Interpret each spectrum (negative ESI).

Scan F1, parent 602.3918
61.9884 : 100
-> Best ion formula, uncertain: C32H52N5O6-. Estimated probability 0.51. Energy setting: 27.5.

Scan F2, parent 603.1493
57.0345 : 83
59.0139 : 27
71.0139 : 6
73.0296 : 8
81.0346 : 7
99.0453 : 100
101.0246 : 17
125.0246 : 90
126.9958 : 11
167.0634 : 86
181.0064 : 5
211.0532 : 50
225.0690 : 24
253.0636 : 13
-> Best ion formula, uncertain: C26H32ClO14-. Estimated probability 0.63. Energy setting: 27.5.
Assigned peaks: 57.0345 = C3H5O-; 59.0139 = C2H3O2-; 71.0139 = C3H3O2-; 73.0296 = C3H5O2-; 81.0346 = C5H5O-; 99.0453 = C5H7O2-; 101.0246 = C4H5O3-; 125.0246 = C6H5O3-; 126.9958 = C6H4ClO-; 167.0634 = C10H12Cl-; 181.0064 = C9H6ClO2-; 211.0532 = C11H12ClO2-; 225.0690 = C12H14ClO2-; 253.0636 = C13H14ClO3-

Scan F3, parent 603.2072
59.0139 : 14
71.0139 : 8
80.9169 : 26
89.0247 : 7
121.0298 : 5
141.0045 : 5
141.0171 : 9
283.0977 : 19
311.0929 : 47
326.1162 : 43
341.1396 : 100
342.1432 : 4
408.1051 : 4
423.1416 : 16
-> Best ion formula, uncertain: C30H35O13-. Estimated probability 0.78. Energy setting: 27.5.
Assigned peaks: 59.0139 = C2H3O2-; 71.0139 = C3H3O2-; 89.0247 = C3H5O3-; 121.0298 = C7H5O2-; 141.0045 = C2H5O7-; 283.0977 = C17H15O4-; 311.0929 = C18H15O5-; 326.1162 = C19H18O5-•; 341.1396 = C20H21O5-

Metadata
Species named by the depositors: Stachyurus yunnanensis
Mass spectrometer: Q Exactive
Project: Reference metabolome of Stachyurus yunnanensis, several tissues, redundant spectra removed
